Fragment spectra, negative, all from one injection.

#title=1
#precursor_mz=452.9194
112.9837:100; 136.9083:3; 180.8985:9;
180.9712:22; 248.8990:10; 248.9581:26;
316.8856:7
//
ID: Reads as inorganic or metal-containing ion. Estimated probability 0.80. RT = 841 s Energy setting: 25.

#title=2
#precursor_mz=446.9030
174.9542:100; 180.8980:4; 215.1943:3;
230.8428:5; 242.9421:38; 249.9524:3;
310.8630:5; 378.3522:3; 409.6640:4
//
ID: Reads as inorganic or metal-containing ion. Estimated probability 0.80. RT = 836 s Energy setting: 25.

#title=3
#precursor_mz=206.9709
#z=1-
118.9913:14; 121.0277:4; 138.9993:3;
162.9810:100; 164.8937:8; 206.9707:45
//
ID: Reads as inorganic or metal-containing ion. Estimated probability 0.80. RT = 840 s Energy setting: 25.

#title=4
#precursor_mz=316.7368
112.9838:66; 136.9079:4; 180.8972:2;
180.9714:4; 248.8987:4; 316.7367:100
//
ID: Reads as inorganic or metal-containing ion. Estimated probability 0.80. The spectrum may be mixed. RT = 837 s Energy setting: 25.

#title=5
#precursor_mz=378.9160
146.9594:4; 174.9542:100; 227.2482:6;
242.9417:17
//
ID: Reads as inorganic or metal-containing ion. Estimated probability 0.80. RT = 835 s Energy setting: 25.

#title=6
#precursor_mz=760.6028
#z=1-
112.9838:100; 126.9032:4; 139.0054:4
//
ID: Best ion formula, uncertain: C44H83NNaO7-. Another ion of the same compound would help confirm this. Estimated probability 0.70. RT = 837 s Energy setting: 25.

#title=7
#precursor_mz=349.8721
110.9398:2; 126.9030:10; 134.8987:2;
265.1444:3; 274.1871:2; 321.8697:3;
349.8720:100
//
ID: Reads as inorganic or metal-containing ion. This scan alone may not settle the call. Estimated probability 0.78. RT = 841 s Energy setting: 25.

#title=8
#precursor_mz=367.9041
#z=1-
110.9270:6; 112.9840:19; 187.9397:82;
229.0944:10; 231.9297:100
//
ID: Reads as inorganic or metal-containing ion. Estimated probability 0.80. RT = 840 s Energy setting: 25.

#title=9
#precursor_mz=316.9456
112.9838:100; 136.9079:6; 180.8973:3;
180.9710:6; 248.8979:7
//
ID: Reads as inorganic or metal-containing ion. Estimated probability 0.80. RT = 840 s Energy setting: 25.

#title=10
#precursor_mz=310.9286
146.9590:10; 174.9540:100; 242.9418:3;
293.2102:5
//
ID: Reads as inorganic or metal-containing ion. Estimated probability 0.80. RT = 841 s Energy setting: 25.

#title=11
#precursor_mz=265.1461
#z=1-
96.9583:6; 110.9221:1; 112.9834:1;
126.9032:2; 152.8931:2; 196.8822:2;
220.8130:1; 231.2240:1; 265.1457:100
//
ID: Reads as inorganic or metal-containing ion. Estimated probability 0.80. RT = 840 s Energy setting: 25.

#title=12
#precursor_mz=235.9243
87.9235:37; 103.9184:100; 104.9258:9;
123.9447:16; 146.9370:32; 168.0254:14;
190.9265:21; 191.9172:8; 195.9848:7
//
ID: Reads as inorganic or metal-containing ion. Estimated probability 0.80. RT = 837 s Energy setting: 25.

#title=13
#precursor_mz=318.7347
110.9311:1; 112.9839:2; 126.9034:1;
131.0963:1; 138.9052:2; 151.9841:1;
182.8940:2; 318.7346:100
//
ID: Reads as inorganic or metal-containing ion. Estimated probability 0.80. RT = 841 s Energy setting: 25.

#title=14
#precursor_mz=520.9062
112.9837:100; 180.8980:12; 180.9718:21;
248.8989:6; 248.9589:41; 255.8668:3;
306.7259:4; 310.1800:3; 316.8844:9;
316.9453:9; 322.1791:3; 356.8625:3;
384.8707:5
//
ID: Reads as inorganic or metal-containing ion. Estimated probability 0.80. RT = 836 s Energy setting: 25.

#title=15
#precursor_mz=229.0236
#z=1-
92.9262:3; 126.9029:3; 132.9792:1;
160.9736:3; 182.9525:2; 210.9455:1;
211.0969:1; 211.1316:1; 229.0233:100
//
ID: Reads as inorganic or metal-containing ion. Estimated probability 0.80. RT = 840 s Energy setting: 25.

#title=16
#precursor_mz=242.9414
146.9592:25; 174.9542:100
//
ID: Reads as inorganic or metal-containing ion. This scan alone may not settle the call. Estimated probability 0.78. RT = 836 s Energy setting: 25.

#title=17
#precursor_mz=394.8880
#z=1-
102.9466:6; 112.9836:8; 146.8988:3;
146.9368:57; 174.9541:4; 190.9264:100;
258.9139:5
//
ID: Reads as inorganic or metal-containing ion. Estimated probability 0.80. RT = 838 s Energy setting: 25.

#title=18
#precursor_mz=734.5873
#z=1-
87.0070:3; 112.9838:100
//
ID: Best ion formula, uncertain: C42H81NNaO7-. Another ion of the same compound would help confirm this. Estimated probability 0.84. RT = 836 s Energy setting: 25.

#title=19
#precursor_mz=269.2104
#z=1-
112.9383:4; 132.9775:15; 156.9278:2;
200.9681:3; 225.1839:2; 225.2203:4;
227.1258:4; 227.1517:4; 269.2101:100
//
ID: Composition C16H29O3-; not identified further. This scan alone may not settle the call. RT = 839 s Energy setting: 25.

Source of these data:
Instrument: Thermo Q Exactive Plus Orbitrap
Preparation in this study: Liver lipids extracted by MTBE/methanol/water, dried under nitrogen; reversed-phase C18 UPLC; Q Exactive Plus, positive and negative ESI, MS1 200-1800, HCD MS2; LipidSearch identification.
Sample: run type: pooled QC; method: negative mode, reversed phase C18; material: Liver; chromatography: Reversed phase; ACQUITY UPLC CSH C18 (100 x 2.1mm,1.7um)
Data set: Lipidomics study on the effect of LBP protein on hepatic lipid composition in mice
